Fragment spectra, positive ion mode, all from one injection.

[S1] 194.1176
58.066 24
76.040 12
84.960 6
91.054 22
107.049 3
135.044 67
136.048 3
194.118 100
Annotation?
Tentatively (4-carboxyphenyl)methyl-trimethylazanium, C[N+](C)(C)Cc1ccc(C(=O)O)cc1 (C11H16NO2, [M]+). Elutes at 127 s.
Peaks:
  194.118 C11H16NO2+ (precursor)
  135.044 C8H7O2+
  107.049 C7H7O+
  91.054 C7H7+
  76.040 C2H6NO2+
  58.066 C3H8N+
Structure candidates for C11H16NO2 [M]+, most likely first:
  (4-carboxyphenyl)methyl-trimethylazanium, C[N+](C)(C)Cc1ccc(C(=O)O)cc1, p=0.54
  (3-carboxyphenyl)methyl-trimethylazanium, C[N+](C)(C)Cc1cccc(C(=O)O)c1, p=0.06
  other, p=0.40

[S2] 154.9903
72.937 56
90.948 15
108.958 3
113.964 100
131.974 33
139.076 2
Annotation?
Likely inorganic or metal-containing ion. Elutes at 128 s.

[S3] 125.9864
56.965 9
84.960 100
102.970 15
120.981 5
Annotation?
Probably not a sample metabolite as such: calcium adduct ion, CaC3H4NO2+. Elutes at 136 s.

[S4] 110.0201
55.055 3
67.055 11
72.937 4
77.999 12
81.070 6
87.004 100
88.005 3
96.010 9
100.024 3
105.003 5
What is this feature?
Probably not a sample metabolite as such: magnesium adduct ion, MgC2H4N3O+. This scan alone may not settle the call. Elutes at 136 s.

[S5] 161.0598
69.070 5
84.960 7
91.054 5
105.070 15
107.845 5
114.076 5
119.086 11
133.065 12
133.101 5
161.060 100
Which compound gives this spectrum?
The ion is C10H9O2+. Elutes at 138 s.

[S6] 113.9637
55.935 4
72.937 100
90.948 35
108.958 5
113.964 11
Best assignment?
Likely inorganic or metal-containing ion. Elutes at 139 s.

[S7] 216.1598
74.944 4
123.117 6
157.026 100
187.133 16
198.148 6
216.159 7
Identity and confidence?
The ion is C11H22NO3+. This scan alone may not settle the call. Much of the strong signal is not assigned to this ion. Elutes at 139 s.

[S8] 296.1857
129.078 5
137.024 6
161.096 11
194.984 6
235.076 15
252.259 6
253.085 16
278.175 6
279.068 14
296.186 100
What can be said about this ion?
Ion formula probably C16H26NO4+. This scan alone may not settle the call. Elutes at 140 s.

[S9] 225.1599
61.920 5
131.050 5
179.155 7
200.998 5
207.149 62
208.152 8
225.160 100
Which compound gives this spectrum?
Ion C12H21N2O2+, likely [M+H]+ of C12H20N2O2; structure open. This scan alone may not settle the call. Elutes at 146 s.
Peaks:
  225.160 C12H21N2O2+ (precursor)
  207.149 C12H19N2O+
  179.155 C11H19N2+

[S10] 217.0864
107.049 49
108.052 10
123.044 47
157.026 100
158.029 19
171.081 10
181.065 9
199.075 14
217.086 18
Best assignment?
Ion formula probably C13H13O3+. Elutes at 149 s.

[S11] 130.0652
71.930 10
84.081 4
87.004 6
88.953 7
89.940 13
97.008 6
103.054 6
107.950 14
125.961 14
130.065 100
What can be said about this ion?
Ion formula probably C9H8N+. Elutes at 149 s.

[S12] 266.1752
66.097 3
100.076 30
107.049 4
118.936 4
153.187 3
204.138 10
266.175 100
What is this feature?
Ion C15H24NO3+, likely [M+H]+ of C15H23NO3; structure open. Elutes at 151 s.
Peaks:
  266.175 C15H24NO3+ (precursor)
  204.138 C13H18NO+
  107.049 C7H7O+
  100.076 C5H10NO+

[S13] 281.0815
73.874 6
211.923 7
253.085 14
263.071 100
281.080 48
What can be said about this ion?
Ion formula probably C17H13O4+. Elutes at 153 s.
Peaks:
  281.080 C17H13O4+ (precursor)
  263.071 C17H11O3+
  253.085 C16H13O3+

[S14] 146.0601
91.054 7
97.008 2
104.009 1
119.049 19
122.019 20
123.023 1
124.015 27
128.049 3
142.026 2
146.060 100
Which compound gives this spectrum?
The ion is C9H8NO+. Elutes at 156 s.

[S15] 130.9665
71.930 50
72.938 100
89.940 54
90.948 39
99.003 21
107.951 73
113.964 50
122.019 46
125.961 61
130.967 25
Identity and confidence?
Probably not a sample metabolite as such: iron adduct ion, FeC2H5NO2+. Elutes at 156 s.

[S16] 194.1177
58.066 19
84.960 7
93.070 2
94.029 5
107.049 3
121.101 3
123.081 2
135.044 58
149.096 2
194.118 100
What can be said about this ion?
Tentatively (4-carboxyphenyl)methyl-trimethylazanium, C[N+](C)(C)Cc1ccc(C(=O)O)cc1 (C11H16NO2, [M]+). Elutes at 158 s.
Peaks:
  194.118 C11H16NO2+ (precursor)
  135.044 C8H7O2+
  123.081 C8H11O+
  121.101 C9H13+
  107.049 C7H7O+
  94.029 C5H4NO+
  58.066 C3H8N+
Structure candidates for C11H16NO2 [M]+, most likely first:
  (4-carboxyphenyl)methyl-trimethylazanium, C[N+](C)(C)Cc1ccc(C(=O)O)cc1, p=0.55
  (3-carboxyphenyl)methyl-trimethylazanium, C[N+](C)(C)Cc1cccc(C(=O)O)c1, p=0.06
  other, p=0.39

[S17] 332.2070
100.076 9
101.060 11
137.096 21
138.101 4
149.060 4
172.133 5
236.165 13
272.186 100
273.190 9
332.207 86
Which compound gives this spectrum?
Ion C16H30NO6+, likely [M+H]+ of C16H29NO6; structure open. Elutes at 160 s.
Peaks:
  332.207 C16H30NO6+ (precursor)
  272.186 C14H26NO4+
  236.165 C14H22NO2+
  172.133 C9H18NO2+
  137.096 C9H13O+
  101.060 C5H9O2+
  100.076 C5H10NO+

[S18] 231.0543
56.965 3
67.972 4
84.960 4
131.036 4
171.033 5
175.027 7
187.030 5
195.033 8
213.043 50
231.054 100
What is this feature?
Likely metal adduct ion. Elutes at 160 s.

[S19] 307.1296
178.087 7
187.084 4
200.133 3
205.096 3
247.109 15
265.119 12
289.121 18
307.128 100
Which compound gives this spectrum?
The ion is C15H19N2O5+. Elutes at 162 s.
Peaks:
  307.128 C15H19N2O5+ (precursor)
  265.119 C13H17N2O4+
  247.109 C13H15N2O3+
  178.087 C10H12NO2+

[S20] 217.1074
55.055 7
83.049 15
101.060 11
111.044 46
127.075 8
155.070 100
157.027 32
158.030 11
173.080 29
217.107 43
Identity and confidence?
Ion C10H17O5+, likely [M+H]+ of C10H16O5; structure open. Elutes at 162 s.
Peaks:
  217.107 C10H17O5+ (precursor)
  173.080 C8H13O4+
  155.070 C8H11O3+
  127.075 C7H11O2+
  111.044 C6H7O2+
  101.060 C5H9O2+
  83.049 C5H7O+
  55.055 C4H7+
Structure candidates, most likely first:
  Lactone G (AA-DEG), O=C1CCCCC(=O)OCCOCCO1 as [M+H]+, p=0.30
  bis(2-hydroxyethyl) hexanedioate, O=C(CCCCC(=O)OCCO)OCCO as [M+H-H2O]+, p=0.17
  other, p=0.53

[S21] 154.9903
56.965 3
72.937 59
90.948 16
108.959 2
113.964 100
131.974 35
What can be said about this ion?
Likely inorganic or metal-containing ion. Elutes at 163 s.

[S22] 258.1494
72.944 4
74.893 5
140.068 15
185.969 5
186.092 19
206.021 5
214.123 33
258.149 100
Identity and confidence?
Ion formula probably C16H20NO2+. This scan alone may not settle the call. Elutes at 166 s.
Peaks:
  258.149 C16H20NO2+ (precursor)
  214.123 C14H16NO+
  186.092 C12H12NO+

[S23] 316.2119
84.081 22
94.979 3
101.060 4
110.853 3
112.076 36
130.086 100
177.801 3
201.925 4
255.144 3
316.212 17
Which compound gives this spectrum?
Ion C16H30NO5+, likely [M+H]+ of C16H29NO5; structure open. Elutes at 167 s.
Peaks:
  316.212 C16H30NO5+ (precursor)
  130.086 C6H12NO2+
  112.076 C6H10NO+
  101.060 C5H9O2+
  84.081 C5H10N+

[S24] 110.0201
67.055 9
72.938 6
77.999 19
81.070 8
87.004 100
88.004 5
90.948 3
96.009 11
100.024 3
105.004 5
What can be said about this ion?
Probably not a sample metabolite as such: magnesium adduct ion, MgC2H4N3O+. This scan alone may not settle the call. Elutes at 167 s.

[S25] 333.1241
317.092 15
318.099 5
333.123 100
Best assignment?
The ion is C20H17N2O3+. This scan alone may not settle the call. Elutes at 172 s.
Peaks:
  333.123 C20H17N2O3+ (precursor)
  318.099 C19H14N2O3+•
  317.092 C19H13N2O3+
Structure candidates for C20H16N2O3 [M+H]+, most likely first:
  2-[6-(3,4-dimethoxyphenyl)-2-pyridinyl]-1,3-benzoxazole, COc1ccc(-c2cccc(-c3nc4ccccc4o3)n2)cc1OC, p=0.10
  2-[2-(3,4-dimethoxyphenyl)-3-pyridinyl]-1,3-benzoxazole, COc1ccc(-c2ncccc2-c2nc3ccccc3o2)cc1OC, p=0.06
  CN(C)c1ccc2cc(-c3ccc(N4C(=O)C=CC4=O)cc3)oc2c1, p=0.05
  COc1ccc(-n2cc3c(=O)nccc-3c3ccccc32)cc1OC, p=0.05
  other, p=0.74

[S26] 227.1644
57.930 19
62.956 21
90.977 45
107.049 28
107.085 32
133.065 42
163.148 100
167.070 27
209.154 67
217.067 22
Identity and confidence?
Ion C13H23O3+, likely [M+H]+ of C13H22O3; structure open. Elutes at 173 s.
Peaks:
  209.154 C13H21O2+
  163.148 C12H19+
  107.085 C8H11+
  107.049 C7H7O+
Structure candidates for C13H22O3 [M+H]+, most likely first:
  8-hydroxy-3-methyl-3-propan-2-yl-1-oxaspiro[4.5]decan-2-one, CC(C)C1(C)CC2(CCC(O)CC2)OC1=O, p=0.10
  5-ethyl-3-(2-oxobutyl)-3-propyloxolan-2-one, CCCC1(CC(=O)CC)CC(CC)OC1=O, p=0.03
  other, p=0.87

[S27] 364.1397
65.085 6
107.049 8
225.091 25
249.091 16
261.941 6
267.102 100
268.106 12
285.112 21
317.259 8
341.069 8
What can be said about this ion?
Ion C18H22NO7+, likely [M+NH4]+ of C18H18O7; structure open. This scan alone may not settle the call. Elutes at 180 s.
Peaks:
  285.112 C17H17O4+
  267.102 C17H15O3+
  249.091 C17H13O2+
  225.091 C15H13O2+
  107.049 C7H7O+
Structure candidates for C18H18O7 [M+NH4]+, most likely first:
  Inumakilactone B, C=CC1OC(=O)C=C2C3(C)C4OC4C(O)C4(C)C(=O)OC(C43)C3OC213, p=0.10
  Icacenone, O=C1CC2C(CC3OC(=O)C4C3C23COC4(O)C(O)C3)c2occc21, p=0.03
  O=C(O)CCCC1=C(CCCC(=O)O)C(=O)c2c(O)cccc2C1=O, p=0.03
  other, p=0.84

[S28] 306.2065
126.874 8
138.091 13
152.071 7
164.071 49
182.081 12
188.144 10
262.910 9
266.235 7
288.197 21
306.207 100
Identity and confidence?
Ion C18H28NO3+, likely [M+H]+ of C18H27NO3; structure open. Elutes at 181 s.
Peaks:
  306.207 C18H28NO3+ (precursor)
  188.144 C13H18N+
  182.081 C9H12NO3+
  164.071 C9H10NO2+
  152.071 C8H10NO2+
  138.091 C8H12NO+

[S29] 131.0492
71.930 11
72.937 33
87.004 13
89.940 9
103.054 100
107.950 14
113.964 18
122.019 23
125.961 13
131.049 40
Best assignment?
The ion is C9H7O+. Elutes at 181 s.

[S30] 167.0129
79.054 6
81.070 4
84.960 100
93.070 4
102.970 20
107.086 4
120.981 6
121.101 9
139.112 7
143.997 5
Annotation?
Probably not a sample metabolite as such: calcium adduct ion, CaC5H7N2O2+. Elutes at 181 s.

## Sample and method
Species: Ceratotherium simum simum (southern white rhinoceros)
Instrument: Q Exactive
Material: feces
Setting: zoo
Extract: methanol-water (1:1)
Health: healthy
Method: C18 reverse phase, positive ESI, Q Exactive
Sex: female
Latitude and longitude as deposited: 32.88 N, 117.23 W
Title: SD Zoo - Rhino fecal samples 2019
